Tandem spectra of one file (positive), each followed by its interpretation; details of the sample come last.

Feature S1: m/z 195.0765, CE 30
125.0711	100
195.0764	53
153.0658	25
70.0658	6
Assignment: Tentatively O=C(O)CC1NC(=O)C2CCCN2C1=O or a related isomer (C9H12N2O4, [M+H-H2O]+).
Peaks:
- 70.0658: C4H8N+
- 125.0711: C6H9N2O+ (C3H2O2 lost)
- 153.0658: C7H9N2O2+ (C2H2O lost)
- 195.0764: C9H11N2O3+ (precursor)
Possible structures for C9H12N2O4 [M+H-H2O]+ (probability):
- O=C(O)CC1NC(=O)C2CCCN2C1=O: 0.60
- other: 0.40

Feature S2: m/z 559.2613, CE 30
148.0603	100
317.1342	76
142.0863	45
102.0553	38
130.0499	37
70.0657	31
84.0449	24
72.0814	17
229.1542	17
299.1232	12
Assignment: By mass alone: 148.0603 C5H10NO4+, 142.0863 C7H12NO2+, 130.0499 C5H8NO3+, 102.0553 C4H8NO2+, 84.0449 C4H6NO+. Commonly read as 84.0449 (glutamate or glutamine fragment), though other structures fit. Formula candidates: C24H39N4O11+, score 0.16. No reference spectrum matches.

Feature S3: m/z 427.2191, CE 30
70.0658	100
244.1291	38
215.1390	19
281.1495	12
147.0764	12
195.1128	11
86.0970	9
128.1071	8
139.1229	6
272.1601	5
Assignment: Tentative composition C19H31N4O7+.
Peaks:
- 70.0658: C4H8N+
- 86.0970: C5H12N+
- 128.1071: C7H14NO+
- 139.1229: C8H15N2+
- 147.0764: C5H11N2O3+
- 195.1128: C10H15N2O2+
- 215.1390: C10H19N2O3+
- 244.1291: C10H18N3O4+
- 272.1601: C12H22N3O4+
- 281.1495: C14H21N2O4+

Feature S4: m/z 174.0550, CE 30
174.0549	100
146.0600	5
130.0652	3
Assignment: Likely formula C10H7NO2 ([M+H]+, ion C10H8NO2+).
Peaks:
- 130.0652: C9H8N+ (CO2 lost)
- 146.0600: C9H8NO+ (CO lost)
- 174.0549: C10H8NO2+ (precursor)
Possible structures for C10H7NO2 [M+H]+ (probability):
- Quinoline-3-carboxylic acid, O=C(O)c1cnc2ccccc2c1: 0.16
- 4-quinolinecarboxylic acid, O=C(O)c1ccnc2ccccc12: 0.11
- [1,2]oxazolo[2,3-b][1,2]benzoxazine, C1=CC2=Cc3ccccc3ON2O1: 0.04
- other: 0.69

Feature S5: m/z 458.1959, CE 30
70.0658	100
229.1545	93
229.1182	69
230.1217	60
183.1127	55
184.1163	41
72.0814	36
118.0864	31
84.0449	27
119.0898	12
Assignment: By mass alone: 118.0864 C5H12NO2+, 84.0449 C4H6NO+. Commonly read as 84.0449 (glutamate or glutamine fragment), though other structures fit. No formula scored well. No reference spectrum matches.

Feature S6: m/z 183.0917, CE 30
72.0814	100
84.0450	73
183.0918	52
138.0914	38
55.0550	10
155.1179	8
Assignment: No formula scored well. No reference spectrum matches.

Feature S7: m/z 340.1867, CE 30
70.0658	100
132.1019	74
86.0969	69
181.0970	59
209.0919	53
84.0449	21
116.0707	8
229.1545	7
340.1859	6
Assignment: Tentatively CCC(C)C(NC(=O)C1CCC(=O)N1)C(=O)N1CCCC1C(=O)O or a related isomer (C16H25N3O5, [M+H]+).
Peaks:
- 70.0658: C4H8N+
- 84.0449: C4H6NO+
- 86.0969: C5H12N+
- 116.0707: C5H10NO2+
- 132.1019: C6H14NO2+
- 181.0970: C9H13N2O2+
- 209.0919: C10H13N2O3+
- 229.1545: C11H21N2O3+
- 340.1859: C16H26N3O5+ (precursor)
Possible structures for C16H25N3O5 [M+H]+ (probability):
- CCC(C)C(NC(=O)C1CCC(=O)N1)C(=O)N1CCCC1C(=O)O: 0.06
- CC(C)CC(NC(=O)C1CCCN1C(=O)C1CCC(=O)N1)C(=O)O (in silico): 0.03
- CCC(C)C(NC(=O)C1CCCN1C(=O)C1CCC(=O)N1)C(=O)O (in silico): 0.03
- other: 0.88

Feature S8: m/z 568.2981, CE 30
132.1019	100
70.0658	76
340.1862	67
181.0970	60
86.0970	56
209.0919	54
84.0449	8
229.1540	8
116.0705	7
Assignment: Tentative composition C26H42N5O9+.
Peaks:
- 70.0658: C4H8N+
- 84.0449: C4H6NO+
- 86.0970: C5H12N+
- 116.0705: C5H10NO2+
- 132.1019: C6H14NO2+
- 181.0970: C9H13N2O2+
- 209.0919: C10H13N2O3+
- 229.1540: C11H21N2O3+
- 340.1862: C16H26N3O5+
